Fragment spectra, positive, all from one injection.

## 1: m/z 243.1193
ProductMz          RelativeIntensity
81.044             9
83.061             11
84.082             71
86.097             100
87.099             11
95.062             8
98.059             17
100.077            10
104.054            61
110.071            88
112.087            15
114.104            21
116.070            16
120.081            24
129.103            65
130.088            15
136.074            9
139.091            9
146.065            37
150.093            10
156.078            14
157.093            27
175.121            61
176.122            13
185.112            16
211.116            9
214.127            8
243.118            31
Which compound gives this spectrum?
By mass alone: 150.093 C9H12NO+, 95.062 C5H7N2+. No confident formula. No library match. Eluted at 0.6 min.

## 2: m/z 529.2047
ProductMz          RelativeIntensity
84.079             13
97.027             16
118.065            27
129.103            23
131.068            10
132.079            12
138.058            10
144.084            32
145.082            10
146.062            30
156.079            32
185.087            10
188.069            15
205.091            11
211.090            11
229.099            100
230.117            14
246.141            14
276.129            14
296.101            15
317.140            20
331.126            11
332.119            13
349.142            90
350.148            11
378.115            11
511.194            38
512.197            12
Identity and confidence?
Precursor loses H2O to 511.194, C6H12O6 to 349.142. By mass alone: 129.103 C6H13N2O+, 118.065 C8H8N+. No confident formula. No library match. Eluted at 1.5 min.

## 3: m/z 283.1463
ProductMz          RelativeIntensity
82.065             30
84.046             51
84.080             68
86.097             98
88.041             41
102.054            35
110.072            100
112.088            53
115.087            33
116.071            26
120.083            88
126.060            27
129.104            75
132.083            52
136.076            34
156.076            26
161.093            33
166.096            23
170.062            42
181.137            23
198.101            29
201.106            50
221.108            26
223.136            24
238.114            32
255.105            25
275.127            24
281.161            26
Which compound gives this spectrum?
By mass alone: 116.071 C5H10NO2+, 115.087 C5H11N2O+, 86.097 C5H12N+, 84.080 C5H10N+, 82.065 C5H8N+. Often a marker: 86.097 (leucine or isoleucine immonium), 84.080 (lysine or pipecolate immonium); isomers are possible. No confident formula. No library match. Eluted at 1.8 min.

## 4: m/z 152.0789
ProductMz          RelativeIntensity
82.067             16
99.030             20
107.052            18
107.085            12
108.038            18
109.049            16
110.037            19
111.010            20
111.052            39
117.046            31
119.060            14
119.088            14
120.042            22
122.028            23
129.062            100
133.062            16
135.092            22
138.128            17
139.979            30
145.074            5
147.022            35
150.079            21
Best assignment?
No confident formula. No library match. Eluted at 3.5 min.

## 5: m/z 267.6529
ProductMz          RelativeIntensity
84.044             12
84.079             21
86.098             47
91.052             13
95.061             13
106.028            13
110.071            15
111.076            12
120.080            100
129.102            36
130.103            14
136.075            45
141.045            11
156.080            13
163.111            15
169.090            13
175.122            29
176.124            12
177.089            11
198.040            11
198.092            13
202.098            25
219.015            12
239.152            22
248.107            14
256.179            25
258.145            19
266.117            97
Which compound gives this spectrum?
No confident formula. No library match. Eluted at 1.8 min.

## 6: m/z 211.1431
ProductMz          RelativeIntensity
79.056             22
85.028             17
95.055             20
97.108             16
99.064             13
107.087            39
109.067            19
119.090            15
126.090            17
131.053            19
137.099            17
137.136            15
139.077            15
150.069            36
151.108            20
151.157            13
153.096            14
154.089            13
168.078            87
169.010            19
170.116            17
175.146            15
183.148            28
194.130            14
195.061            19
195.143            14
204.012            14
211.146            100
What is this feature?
Precursor loses CO to 183.148. By mass alone: 85.028 C4H5O2+. No confident formula. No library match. Eluted at 10.0 min.

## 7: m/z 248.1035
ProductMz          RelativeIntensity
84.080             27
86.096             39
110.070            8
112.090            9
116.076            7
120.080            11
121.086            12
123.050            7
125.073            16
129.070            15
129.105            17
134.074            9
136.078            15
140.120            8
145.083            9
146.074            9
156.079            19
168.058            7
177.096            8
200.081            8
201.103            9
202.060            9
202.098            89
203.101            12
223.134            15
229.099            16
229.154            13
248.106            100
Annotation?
Precursor loses CH2O2 to 202.098. By mass alone: 129.070 C10H9+, 121.086 C5H13O3+, 120.080 C8H10N+, 86.096 C5H12N+. Often a marker: 86.096 (leucine or isoleucine immonium); isomers are possible. No confident formula. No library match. Eluted at 1.7 min.

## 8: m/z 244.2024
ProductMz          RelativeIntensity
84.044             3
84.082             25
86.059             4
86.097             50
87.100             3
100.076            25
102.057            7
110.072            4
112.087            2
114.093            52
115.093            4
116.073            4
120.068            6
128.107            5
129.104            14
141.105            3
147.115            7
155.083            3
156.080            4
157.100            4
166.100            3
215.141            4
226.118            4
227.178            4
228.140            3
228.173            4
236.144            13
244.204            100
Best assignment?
Ion formula probably C12H26N3O2+. Class: Carboxylic acids and derivatives. Eluted at 0.5 min.
Assigned peaks: 244.204: C12H26N3O2+ precursor; 128.107: C7H14NO+; 120.068: C7H8N2+•; 114.093: C6H12NO+; 112.087: C5H10N3+; 110.072: C5H8N3+; 100.076: C5H10NO+; 86.097: C5H12N+; 86.059: C4H8NO+; 84.082: C5H10N+; 84.044: C4H6NO+

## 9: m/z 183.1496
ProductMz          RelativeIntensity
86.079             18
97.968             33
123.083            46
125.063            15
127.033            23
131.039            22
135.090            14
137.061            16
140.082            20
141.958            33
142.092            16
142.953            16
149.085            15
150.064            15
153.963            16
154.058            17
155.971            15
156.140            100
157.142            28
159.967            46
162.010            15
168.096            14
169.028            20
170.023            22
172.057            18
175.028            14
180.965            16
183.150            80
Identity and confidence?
Ion formula probably C10H19N2O+. May be an in-source fragment. Some main peaks are unassigned, so the spectrum may be mixed. Eluted at 4.8 min.

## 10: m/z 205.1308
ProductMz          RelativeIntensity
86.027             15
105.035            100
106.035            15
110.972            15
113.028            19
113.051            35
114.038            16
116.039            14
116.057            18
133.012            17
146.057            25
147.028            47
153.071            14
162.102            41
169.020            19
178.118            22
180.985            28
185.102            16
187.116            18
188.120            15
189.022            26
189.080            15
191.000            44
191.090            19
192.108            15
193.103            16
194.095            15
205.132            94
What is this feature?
Precursor loses C3H9N to 146.057. By mass alone: 162.102 C9H12N3+. No confident formula. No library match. Eluted at 3.8 min.

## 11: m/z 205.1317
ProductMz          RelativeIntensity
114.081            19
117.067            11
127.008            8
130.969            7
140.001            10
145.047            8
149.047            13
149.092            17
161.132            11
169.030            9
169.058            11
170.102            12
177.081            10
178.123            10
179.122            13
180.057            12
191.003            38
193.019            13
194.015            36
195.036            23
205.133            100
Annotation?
By mass alone: 161.132 C12H17+. No confident formula. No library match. Eluted at 4.6 min.

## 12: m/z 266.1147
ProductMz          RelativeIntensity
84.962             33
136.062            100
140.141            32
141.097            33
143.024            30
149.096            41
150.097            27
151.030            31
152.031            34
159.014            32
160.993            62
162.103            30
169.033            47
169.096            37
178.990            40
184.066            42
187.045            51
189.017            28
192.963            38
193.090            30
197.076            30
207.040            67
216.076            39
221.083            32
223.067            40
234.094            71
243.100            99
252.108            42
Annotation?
Precursor loses C3H9N to 207.040. No confident formula. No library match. Eluted at 4.3 min.

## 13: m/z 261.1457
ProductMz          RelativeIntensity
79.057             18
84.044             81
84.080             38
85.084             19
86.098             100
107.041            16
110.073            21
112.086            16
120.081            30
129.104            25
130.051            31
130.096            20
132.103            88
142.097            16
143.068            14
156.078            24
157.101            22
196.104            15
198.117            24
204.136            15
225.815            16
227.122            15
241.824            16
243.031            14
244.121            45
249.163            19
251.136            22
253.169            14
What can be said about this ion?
Precursor loses C5H7NO3 to 132.103, C5H8O4 to 129.104. By mass alone: 142.097 C6H12N3O+, 132.103 C6H14NO2+, 130.051 C5H8NO3+, 112.086 C5H10N3+, 84.080 C5H10N+. Often a marker: 84.080 (lysine or pipecolate immonium); isomers are possible. No confident formula. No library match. Eluted at 1.5 min.

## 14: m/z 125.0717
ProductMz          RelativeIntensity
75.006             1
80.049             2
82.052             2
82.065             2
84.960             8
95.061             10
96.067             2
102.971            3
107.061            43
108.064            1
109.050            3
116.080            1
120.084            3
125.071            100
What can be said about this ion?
Ion C6H9N2O+, likely [M+H]+ of C6H8N2O; structure open. A better scan would help confirm this. Eluted at 0.6 min.
Assigned peaks: 125.071: C6H9N2O+ precursor; 107.061: C6H7N2+ (H2O lost); 95.061: C5H7N2+ (CH2O lost); 80.049: C5H6N+ (CH3NO lost)
Ranked candidates for C6H8N2O [M+H]+: 2,4-diaminophenol, Nc1ccc(O)c(N)c1, p=0.31; Cn1cnc(CC=O)c1, p=0.05; other, p=0.64

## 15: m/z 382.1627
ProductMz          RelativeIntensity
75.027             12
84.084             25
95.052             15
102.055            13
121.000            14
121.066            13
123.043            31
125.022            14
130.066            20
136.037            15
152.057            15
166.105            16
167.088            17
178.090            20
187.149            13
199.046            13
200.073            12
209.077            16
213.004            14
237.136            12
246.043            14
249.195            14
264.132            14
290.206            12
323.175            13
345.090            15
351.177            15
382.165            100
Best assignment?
Ion formula probably C20H25NNaO5+. This ion alone may not settle the call. Eluted at 3.3 min.

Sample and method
Species: Eggerthella lenta
Acquired on: maXis
Preparation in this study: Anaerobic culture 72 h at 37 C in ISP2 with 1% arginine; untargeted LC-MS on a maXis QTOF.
Medium: ISP2 with 1% arginine
Strain: AB12n2
Method: maXis
Time: 72 h
Setting: anaerobic, 37 C
Project: UCSF E lenta cultures of 30 isolates
Repository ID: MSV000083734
